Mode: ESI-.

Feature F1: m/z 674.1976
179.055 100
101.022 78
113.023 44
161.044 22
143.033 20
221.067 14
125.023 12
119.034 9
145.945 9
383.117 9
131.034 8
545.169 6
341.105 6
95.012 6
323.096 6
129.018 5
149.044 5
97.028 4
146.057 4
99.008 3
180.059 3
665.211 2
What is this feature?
Low-mass fragments fit 113.023 C5H5O3-. Commonly read as 113.023 (hexuronic acid or hexose fragment), though other structures fit. Candidate ion formulas, none certain: C28H36NO18- (score 0.19, explains 96%). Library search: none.

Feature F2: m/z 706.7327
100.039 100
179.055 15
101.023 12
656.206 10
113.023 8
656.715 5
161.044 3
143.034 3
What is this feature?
Low-mass fragments fit 113.023 C5H5O3-, 101.023 C4H5O3-. Formula: undetermined. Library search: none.

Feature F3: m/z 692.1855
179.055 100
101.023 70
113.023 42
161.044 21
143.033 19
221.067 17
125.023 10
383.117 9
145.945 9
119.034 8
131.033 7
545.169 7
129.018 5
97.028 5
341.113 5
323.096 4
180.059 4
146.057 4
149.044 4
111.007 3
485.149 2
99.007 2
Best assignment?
Low-mass fragments fit 113.023 C5H5O3-. Commonly read as 113.023 (hexuronic acid or hexose fragment), though other structures fit. Candidate ion formulas, none certain: C31H34NO17- (score 0.34, explains 93%). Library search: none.

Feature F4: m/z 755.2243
179.055 100 C6H11O6-
113.023 39 C5H5O3-
161.044 23 C6H9O5-
143.033 20 C6H7O4-
221.067 14
125.023 10 C6H5O3-
163.953 10
737.226 9
383.117 8 C14H23O12-
131.033 7 C5H7O4-
341.106 7 C12H21O11-
545.168 6 C20H33O17-
119.034 6 C4H7O4-
323.097 5 C12H19O10-
164.065 5
149.044 4 C5H9O5-
129.018 4 C5H5O4-
737.737 4
180.059 4
155.034 2
707.231 2
111.008 2
What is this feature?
Tentative composition C30H43O22-.

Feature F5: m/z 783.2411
737.230 100 C27H45O23- loss of CH2O2
737.724 53
179.054 21 C6H11O6-
113.023 12 C5H5O3-
143.033 5 C6H7O4-
161.044 5 C6H9O5-
738.236 3
125.023 3
323.096 3
656.210 2
221.067 2
Best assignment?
Ion C28H47O25-, likely [M+HCOO]- of C27H46O23; structure open.
Possible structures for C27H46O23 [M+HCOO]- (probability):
OCC1OC(OC2C(O)COC(OC3COC(O)C(OC4OCC(O)C(O)C4O)C3O)C2OC2OC(CO)C(O)C(O)C2O)C(O)C(O)C1O (0.39)
OCC1OC(OC2C(CO)OC(OCC3OC(O)C(O)C(O)C3O)C(O)C2OC2OC(CO)C(OC3OCC(O)C(O)C3O)C2O)C(O)C1O (0.14)
none of these (0.47)

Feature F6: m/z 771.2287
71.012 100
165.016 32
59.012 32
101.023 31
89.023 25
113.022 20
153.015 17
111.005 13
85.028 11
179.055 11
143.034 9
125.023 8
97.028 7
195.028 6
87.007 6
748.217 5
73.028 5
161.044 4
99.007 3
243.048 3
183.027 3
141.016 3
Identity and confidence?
Low-mass fragments fit 89.023 C3H5O3-, 87.007 C3H3O3-, 73.028 C3H5O2-, 71.012 C3H3O2-, 59.012 C2H3O2-. Commonly read as 89.023 (lactate), though other structures fit. Formula: undetermined. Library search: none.

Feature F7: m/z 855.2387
179.055 100 C6H11O6-
161.044 21 C6H9O5-
143.033 18 C6H7O4-
221.067 16
125.023 10 C6H5O3-
383.118 9 C14H23O12-
837.239 8
182.072 8
180.059 8
341.107 7 C12H21O11-
131.033 7 C5H7O4-
818.754 7
545.170 6 C20H33O17-
855.237 6 C34H47O25- (precursor)
818.264 6
836.755 5
323.096 5 C12H19O10-
837.742 4
836.249 4
129.018 4
149.044 4
707.230 3
Best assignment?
Ion C34H47O25-, likely [M-H]- of C34H48O25; structure open.

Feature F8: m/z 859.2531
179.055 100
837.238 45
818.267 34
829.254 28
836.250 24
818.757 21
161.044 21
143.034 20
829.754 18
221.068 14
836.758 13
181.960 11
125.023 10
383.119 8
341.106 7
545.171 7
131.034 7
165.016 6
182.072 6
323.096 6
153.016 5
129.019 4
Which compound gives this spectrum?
Tentative composition C37H47O23-.

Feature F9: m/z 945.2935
899.286 100 C33H55O28- loss of CH2O2
899.795 65
179.056 18 C6H11O6-
900.276 5
161.045 4 C6H9O5-
143.034 4
Best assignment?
Tentative composition C34H57O30-.

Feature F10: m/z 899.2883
899.283 100 C33H55O28- (precursor)
179.055 22 C6H11O6-
143.033 6 C6H7O4-
161.044 6 C6H9O5-
818.265 5
125.023 3 C6H5O3-
341.111 3
221.067 3
323.096 3 C12H19O10-
818.755 2
758.229 2
383.117 2 C14H23O12-
545.171 2 C20H33O17-
131.033 2 C5H7O4-
485.148 2 C18H29O15-
503.159 1 C18H31O16-
758.742 1
665.213 1 C24H41O21-
827.265 1 C30H51O26- loss of C3H4O2
129.018 1 C5H5O4-
707.213 1 C26H43O22-
233.065 1
Identity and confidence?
Tentative composition C33H55O28-.
Possible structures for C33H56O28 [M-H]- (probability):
OCC1OC(OC2C(O)OC(CO)C(O)C2OC2OC(CO)C(O)C(OC3OCC(O)C(O)C3O)C2OC2OCC(O)C(O)C2O)C(O)C(OC2OCC(O)C(O)C2O)C1O (0.12)
OCC1OC(OC2C(OCC3OC(OC4C(CO)OC(O)C(O)C4O)C(O)C(O)C3OC3OC(COC4OCC(O)C(O)C4O)C(O)C(O)C3O)OCC(O)C2O)C(O)C1O (0.05)
OCC1OC(OC2COC(OC3C(CO)OC(OC4COC(OC5C(CO)OC(OC6COC(O)C(O)C6O)C(O)C5O)C(O)C4O)C(O)C3O)C(O)C2O)C(O)C(O)C1O (0.05)
OCC1OC(O)C(OC2OCC(O)C(O)C2O)C(OC2OC(CO)C(O)C(OC3OC(CO)C(OC4OCC(O)C(O)C4O)C(O)C3O)C2OC2OCC(O)C(O)C2O)C1O (0.05)
OCC1OC(OC2C(O)C(CO)OC(OC3C(O)COC(OC4COC(OC5C(CO)OC(O)C(OC6OCC(O)C(O)C6O)C5O)C(O)C4O)C3O)C2O)C(O)C(O)C1O (0.04)
none of these (0.69)

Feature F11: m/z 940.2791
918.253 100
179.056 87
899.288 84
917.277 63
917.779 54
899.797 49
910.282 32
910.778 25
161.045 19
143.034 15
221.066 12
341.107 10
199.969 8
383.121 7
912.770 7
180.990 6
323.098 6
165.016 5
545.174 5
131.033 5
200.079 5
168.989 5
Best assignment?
Tentative composition C34H54NO29-. Much of the strong signal is not assigned to this ion.

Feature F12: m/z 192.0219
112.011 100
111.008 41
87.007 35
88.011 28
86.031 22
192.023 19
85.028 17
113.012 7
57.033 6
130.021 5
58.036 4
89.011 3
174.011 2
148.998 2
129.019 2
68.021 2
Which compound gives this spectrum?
Formula: undetermined. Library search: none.

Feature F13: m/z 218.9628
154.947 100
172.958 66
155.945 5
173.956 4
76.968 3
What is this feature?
Candidate ion formulas, none certain: C6H4ClN2O3S- (score 0.13, explains 83%). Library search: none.

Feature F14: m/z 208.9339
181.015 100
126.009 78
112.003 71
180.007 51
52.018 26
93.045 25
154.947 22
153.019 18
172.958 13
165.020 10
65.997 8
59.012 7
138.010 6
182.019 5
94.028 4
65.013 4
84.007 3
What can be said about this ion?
Formula: undetermined. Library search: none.

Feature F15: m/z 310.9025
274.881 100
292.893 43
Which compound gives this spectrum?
Reads as inorganic or metal-containing ion.

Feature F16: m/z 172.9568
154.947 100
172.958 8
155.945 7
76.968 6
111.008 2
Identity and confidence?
Candidate ion formulas, none certain: C5H2ClN2OS- (score 0.24, explains 56%). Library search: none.

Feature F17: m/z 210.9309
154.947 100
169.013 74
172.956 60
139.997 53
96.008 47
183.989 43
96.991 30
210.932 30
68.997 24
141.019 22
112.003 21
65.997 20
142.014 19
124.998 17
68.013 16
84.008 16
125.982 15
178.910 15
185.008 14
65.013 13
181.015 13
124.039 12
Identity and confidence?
Formula: undetermined. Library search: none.

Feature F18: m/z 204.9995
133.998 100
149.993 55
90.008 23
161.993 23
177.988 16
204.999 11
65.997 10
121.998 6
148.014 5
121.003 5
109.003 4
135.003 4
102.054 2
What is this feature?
Precursor loses HCN to 177.988, HNCO to 161.993. Formula: undetermined. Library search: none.

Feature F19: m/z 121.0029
65.997 100 C3NO- loss of C2HNO
121.003 35 C5HN2O2- (precursor)
79.956 10
94.029 4
Which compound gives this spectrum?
Ion C5HN2O2-, likely [M-H]- of C5H2N2O2; structure open.

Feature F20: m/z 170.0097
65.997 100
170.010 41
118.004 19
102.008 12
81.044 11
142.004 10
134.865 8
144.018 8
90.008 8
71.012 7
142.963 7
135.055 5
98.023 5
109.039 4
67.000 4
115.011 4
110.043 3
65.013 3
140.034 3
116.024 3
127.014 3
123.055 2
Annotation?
Low-mass fragments fit 71.012 C3H3O2-. Candidate ion formulas, none certain: C6H4NO5- (score 0.26, explains 26%). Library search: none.

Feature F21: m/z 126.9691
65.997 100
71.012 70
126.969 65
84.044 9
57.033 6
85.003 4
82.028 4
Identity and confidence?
Formula: undetermined. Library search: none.

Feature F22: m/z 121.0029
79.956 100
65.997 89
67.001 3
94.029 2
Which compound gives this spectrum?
Ion C5HN2O2-, likely [M-H]- of C5H2N2O2; structure open.

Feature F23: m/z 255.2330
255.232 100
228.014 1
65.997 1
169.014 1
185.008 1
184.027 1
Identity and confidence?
Tentative composition C16H31O2-.
